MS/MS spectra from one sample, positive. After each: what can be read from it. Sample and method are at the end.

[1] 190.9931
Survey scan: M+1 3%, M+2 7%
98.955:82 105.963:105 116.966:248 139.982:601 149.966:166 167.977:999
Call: Reads as inorganic or metal-containing ion. It comes off at 616 s. Collision energy 20.

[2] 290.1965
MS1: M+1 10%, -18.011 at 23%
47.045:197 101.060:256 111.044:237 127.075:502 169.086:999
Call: Tentative composition C14H28NO5+. A better scan would help confirm this. Much of the strong signal is not assigned to this ion. It comes off at 618 s. Collision energy 20.

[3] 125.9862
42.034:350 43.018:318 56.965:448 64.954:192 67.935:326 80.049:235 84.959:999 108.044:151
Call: Reads as inorganic or metal-containing ion. It comes off at 618 s. Collision energy 35.

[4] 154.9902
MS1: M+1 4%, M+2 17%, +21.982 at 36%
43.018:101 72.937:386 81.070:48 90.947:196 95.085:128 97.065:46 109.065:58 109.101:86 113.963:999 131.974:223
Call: Reads as inorganic or metal-containing ion. It comes off at 618 s. Collision energy 20.

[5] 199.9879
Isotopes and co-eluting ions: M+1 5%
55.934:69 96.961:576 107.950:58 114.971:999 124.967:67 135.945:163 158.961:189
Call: Reads as inorganic or metal-containing ion. It comes off at 618 s. Collision energy 20.

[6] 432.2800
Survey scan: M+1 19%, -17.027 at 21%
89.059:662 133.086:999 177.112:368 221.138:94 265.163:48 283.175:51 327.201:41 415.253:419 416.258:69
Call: Neutral losses: NH3 to 415.253. Assigned ions: 133.086 C6H13O3+, 89.059 C4H9O2+. [M+NH4]+ of C18H38O10, probably Nonaethylene glycol, OCCOCCOCCOCCOCCOCCOCCOCCOCCO. Class: Organooxygen compounds. It comes off at 619 s. Collision energy 20.
Candidates for C18H38O10 [M+NH4]+, with the chance of each: 0.86 Nonaethylene glycol, OCCOCCOCCOCCOCCOCCOCCOCCOCCO | 0.14 something else

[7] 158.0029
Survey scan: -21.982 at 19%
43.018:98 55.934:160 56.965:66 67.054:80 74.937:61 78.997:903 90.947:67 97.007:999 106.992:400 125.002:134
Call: Low-mass fragments fit 43.018 C2H3O+. It comes off at 619 s. Collision energy 35.

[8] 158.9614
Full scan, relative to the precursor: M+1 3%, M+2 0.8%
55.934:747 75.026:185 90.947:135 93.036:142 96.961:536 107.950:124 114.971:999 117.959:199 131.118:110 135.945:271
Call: Reads as inorganic or metal-containing ion. It comes off at 619 s. Collision energy 20.

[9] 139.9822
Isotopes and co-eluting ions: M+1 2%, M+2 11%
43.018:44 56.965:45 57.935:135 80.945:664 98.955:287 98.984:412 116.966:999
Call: Reads as inorganic or metal-containing ion. It comes off at 620 s. Collision energy 35.

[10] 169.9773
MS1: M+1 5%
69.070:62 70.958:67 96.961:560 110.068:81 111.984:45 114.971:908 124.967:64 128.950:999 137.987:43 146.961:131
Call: Reads as inorganic or metal-containing ion. It comes off at 620 s. Collision energy 20.

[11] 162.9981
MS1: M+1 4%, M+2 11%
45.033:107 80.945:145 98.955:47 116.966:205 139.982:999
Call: Reads as inorganic or metal-containing ion. It comes off at 620 s. Collision energy 20.

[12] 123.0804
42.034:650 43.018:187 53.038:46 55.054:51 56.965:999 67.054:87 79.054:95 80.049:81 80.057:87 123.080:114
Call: Peaks explained: 79.054 C6H7+, 67.054 C5H7+, 55.054 C4H7+, 43.018 C2H3O+. Likely formula C8H10O ([M+H]+, ion C8H11O+). Much of the strong signal is not assigned to this ion. The spectrum may be mixed. It comes off at 620 s. Collision energy 45.

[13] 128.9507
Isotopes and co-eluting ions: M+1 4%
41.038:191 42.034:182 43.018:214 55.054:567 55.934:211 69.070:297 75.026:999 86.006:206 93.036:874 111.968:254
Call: Not annotated. It comes off at 621 s. Collision energy 35.

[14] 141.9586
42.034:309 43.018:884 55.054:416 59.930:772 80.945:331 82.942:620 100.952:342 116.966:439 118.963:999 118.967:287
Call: Reads as inorganic or metal-containing ion. It comes off at 621 s. Collision energy 35.

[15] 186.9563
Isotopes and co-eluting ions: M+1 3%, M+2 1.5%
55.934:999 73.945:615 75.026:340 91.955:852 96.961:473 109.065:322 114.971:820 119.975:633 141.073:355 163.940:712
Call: Reads as inorganic or metal-containing ion. It comes off at 621 s. Collision energy 20.

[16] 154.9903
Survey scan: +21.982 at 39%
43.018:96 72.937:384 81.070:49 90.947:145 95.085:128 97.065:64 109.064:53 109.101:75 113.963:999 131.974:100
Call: Low-mass fragments fit 43.018 C2H3O+. It comes off at 623 s. Collision energy 20.

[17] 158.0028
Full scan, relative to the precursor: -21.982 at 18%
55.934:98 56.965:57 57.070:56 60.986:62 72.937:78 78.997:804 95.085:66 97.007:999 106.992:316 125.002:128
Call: No confident match or formula. It comes off at 624 s. Collision energy 35.

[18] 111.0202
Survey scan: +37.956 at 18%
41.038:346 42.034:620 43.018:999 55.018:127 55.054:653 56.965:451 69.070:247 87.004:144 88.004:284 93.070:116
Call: Low-mass fragments fit 55.018 C3H3O+, 43.018 C2H3O+. It comes off at 624 s. Collision energy 35.

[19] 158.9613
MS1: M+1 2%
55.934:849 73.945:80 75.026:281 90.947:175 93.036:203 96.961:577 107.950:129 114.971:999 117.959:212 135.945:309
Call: Reads as inorganic or metal-containing ion. It comes off at 624 s. Collision energy 20.

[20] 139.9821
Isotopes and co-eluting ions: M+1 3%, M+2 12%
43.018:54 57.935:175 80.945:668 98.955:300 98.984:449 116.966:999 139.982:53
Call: Reads as inorganic or metal-containing ion. It comes off at 625 s. Collision energy 35.

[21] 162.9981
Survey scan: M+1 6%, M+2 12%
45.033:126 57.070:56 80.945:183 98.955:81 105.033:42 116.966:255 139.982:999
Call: Reads as inorganic or metal-containing ion. It comes off at 625 s. Collision energy 20.

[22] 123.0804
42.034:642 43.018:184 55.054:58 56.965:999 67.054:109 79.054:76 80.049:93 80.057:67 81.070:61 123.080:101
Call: Peaks explained: 81.070 C6H9+, 79.054 C6H7+, 67.054 C5H7+, 55.054 C4H7+, 43.018 C2H3O+. Likely formula C8H10O ([M+H]+, ion C8H11O+). Much of the strong signal is not assigned to this ion. The spectrum may be mixed. It comes off at 625 s. Collision energy 45.

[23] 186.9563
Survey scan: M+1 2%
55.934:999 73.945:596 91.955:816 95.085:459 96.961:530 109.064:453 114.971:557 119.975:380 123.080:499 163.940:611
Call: Reads as inorganic or metal-containing ion. It comes off at 626 s. Collision energy 20.

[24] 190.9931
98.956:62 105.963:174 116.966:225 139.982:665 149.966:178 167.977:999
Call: Reads as inorganic or metal-containing ion. It comes off at 626 s. Collision energy 20.

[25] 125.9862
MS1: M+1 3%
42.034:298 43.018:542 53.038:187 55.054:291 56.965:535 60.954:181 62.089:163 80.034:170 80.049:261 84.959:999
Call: Reads as inorganic or metal-containing ion. It comes off at 628 s. Collision energy 35.

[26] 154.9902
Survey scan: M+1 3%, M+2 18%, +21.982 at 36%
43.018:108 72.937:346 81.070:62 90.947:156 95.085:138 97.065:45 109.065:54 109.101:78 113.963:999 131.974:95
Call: Low-mass fragments fit 43.018 C2H3O+. It comes off at 628 s. Collision energy 20.

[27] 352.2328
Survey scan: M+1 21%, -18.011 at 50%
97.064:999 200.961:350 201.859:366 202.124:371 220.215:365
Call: Ion formula C16H34NO7+; adduct and structure open. A better scan would help confirm this. Much of the strong signal is not assigned to this ion. It comes off at 628 s. Collision energy 35.

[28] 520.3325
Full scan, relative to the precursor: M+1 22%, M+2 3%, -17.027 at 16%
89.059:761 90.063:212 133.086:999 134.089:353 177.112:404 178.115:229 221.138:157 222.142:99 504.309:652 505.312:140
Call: [M+NH4]+ of C22H46O12, probably undecaethylene glycol, OCCOCCOCCOCCOCCOCCOCCOCCOCCOCCOCCO. Class: Organooxygen compounds. A better scan would help confirm this. It comes off at 629 s. Collision energy 20.
Candidates for C22H46O12 [M+NH4]+, with the chance of each: 0.80 undecaethylene glycol, OCCOCCOCCOCCOCCOCCOCCOCCOCCOCCOCCO | 0.20 something else

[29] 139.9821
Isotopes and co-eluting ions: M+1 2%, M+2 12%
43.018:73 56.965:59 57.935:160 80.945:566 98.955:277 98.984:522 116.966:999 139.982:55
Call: Reads as inorganic or metal-containing ion. It comes off at 630 s. Collision energy 35.

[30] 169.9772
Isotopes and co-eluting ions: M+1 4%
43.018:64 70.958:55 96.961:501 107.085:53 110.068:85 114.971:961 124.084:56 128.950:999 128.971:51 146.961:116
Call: Reads as inorganic or metal-containing ion. It comes off at 630 s. Collision energy 20.

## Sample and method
Source: Homo sapiens
Acquired on: Thermo Orbitrap Fusion Lumos Tribrid
Material: CAR-T cells
Treatment: untreated control
Health: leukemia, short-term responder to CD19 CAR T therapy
Method: reversed-phase positive mode
Sample metadata: outcome: Short term responders
Title: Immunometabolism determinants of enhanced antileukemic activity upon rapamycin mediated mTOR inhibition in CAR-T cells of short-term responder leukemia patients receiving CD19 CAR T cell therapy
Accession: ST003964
